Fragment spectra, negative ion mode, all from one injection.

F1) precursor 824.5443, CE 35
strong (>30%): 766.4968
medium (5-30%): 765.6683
Ion formula probably C45H79NO10P-. This scan alone may not settle the call. Observed at 84.9 min.

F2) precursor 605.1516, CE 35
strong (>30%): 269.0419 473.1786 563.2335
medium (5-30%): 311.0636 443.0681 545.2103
Ion formula probably C28H29O15-. This scan alone may not settle the call. Observed at 85.0 min.

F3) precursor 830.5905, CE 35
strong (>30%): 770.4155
Composition C45H85NO10P-; not identified further. Some main peaks are unassigned, so the spectrum may be mixed. Observed at 85.0 min.

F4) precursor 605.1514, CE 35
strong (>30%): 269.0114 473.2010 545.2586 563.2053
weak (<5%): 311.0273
Ion formula probably C28H29O15-. This scan alone may not settle the call. Some main peaks are unassigned, so the spectrum may be mixed. Observed at 85.2 min.

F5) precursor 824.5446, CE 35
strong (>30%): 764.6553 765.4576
Ion formula probably C45H79NO10P-. Observed at 85.3 min.

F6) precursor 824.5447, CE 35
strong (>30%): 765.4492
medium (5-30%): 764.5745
Ion formula probably C45H79NO10P-. Some main peaks are unassigned, so the spectrum may be mixed. Observed at 85.4 min.

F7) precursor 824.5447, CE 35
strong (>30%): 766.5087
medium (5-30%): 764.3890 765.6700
Ion formula probably C45H79NO10P-. This scan alone may not settle the call. Observed at 85.4 min.

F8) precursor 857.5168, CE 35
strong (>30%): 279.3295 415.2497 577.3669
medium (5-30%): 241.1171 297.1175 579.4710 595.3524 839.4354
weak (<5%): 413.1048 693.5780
Ion formula probably C45H78O13P-. This scan alone may not settle the call. (p = 0.87). Observed at 85.4 min.
Peaks:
  577.3669 C33H54O6P-
  415.2497 C25H35O5-

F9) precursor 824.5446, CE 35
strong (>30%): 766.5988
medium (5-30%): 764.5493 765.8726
Ion formula probably C45H79NO10P-. Some main peaks are unassigned, so the spectrum may be mixed. Observed at 85.5 min.

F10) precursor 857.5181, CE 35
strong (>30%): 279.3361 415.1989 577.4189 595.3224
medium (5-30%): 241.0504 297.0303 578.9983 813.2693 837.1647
Ion formula probably C45H78O13P-. This scan alone may not settle the call. Observed at 85.5 min.

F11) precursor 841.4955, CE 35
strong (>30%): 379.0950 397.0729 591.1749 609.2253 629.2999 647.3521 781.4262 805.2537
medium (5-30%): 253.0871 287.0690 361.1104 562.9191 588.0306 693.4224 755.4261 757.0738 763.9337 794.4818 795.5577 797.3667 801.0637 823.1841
Ion formula probably C44H73O15-. This ion alone may not settle the call. Some main peaks are unassigned, so the spectrum may be mixed. Observed at 85.6 min.

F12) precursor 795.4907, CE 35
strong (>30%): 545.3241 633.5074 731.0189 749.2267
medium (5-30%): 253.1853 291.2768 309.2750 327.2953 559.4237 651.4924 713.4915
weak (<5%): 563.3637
Ion formula probably C43H71O13-. This scan alone may not settle the call. Some main peaks are unassigned, so the spectrum may be mixed. Observed at 85.6 min.

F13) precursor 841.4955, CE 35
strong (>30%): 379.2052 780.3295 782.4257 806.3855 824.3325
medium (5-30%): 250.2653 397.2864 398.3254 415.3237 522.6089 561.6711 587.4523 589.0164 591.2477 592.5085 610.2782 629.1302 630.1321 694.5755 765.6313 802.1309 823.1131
Ion formula probably C44H73O15-. This ion alone may not settle the call. Some main peaks are unassigned, so the spectrum may be mixed. Observed at 85.6 min.

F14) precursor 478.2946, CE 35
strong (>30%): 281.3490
Ion formula probably C23H45NO7P-. This scan alone may not settle the call. Some main peaks are unassigned, so the spectrum may be mixed. Observed at 85.6 min.

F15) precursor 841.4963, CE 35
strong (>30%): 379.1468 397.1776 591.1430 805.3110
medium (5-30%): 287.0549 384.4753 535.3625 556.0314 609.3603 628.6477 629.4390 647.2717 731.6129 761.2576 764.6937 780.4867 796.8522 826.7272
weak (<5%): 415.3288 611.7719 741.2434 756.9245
Ion formula probably C44H73O15-. This ion alone may not settle the call. Observed at 85.7 min.

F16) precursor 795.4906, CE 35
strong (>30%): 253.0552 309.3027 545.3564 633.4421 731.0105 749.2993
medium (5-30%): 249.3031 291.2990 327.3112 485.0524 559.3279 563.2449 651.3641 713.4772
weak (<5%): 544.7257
Ion formula probably C43H71O13-. This scan alone may not settle the call. Some main peaks are unassigned, so the spectrum may be mixed. Observed at 85.7 min.

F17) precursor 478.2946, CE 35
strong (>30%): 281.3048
Ion formula probably C23H45NO7P-. This scan alone may not settle the call. Observed at 85.7 min.

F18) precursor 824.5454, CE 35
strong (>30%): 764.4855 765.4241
Ion formula probably C45H79NO10P-. Some main peaks are unassigned, so the spectrum may be mixed. Observed at 85.8 min.

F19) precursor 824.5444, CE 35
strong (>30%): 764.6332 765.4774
Ion formula probably C45H79NO10P-. Observed at 85.9 min.

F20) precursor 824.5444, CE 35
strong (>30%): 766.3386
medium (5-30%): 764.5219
Composition C45H79NO10P-; not identified further. Some main peaks are unassigned, so the spectrum may be mixed. Observed at 85.9 min.

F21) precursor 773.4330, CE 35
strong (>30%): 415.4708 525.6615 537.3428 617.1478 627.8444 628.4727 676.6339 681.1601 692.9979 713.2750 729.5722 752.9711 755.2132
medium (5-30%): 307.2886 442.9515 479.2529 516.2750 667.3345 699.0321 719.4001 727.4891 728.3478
Ion formula probably C39H65O15-. Some main peaks are unassigned, so the spectrum may be mixed. Observed at 86.0 min.

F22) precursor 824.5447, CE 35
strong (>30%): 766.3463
Ion formula probably C45H79NO10P-. Some main peaks are unassigned, so the spectrum may be mixed. Observed at 86.0 min.

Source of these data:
Listed for the study as a whole: Petroselinum crispum, blank sample
Instrument: LTQ-FT (Thermo Fisher Scientific)
Sample: treatment: greenhouse grown, 34S labeled; cultivar: Paramount; tissue: shoot; organism: Petroselinum crispum
Project: LC-MS analysis of parsley
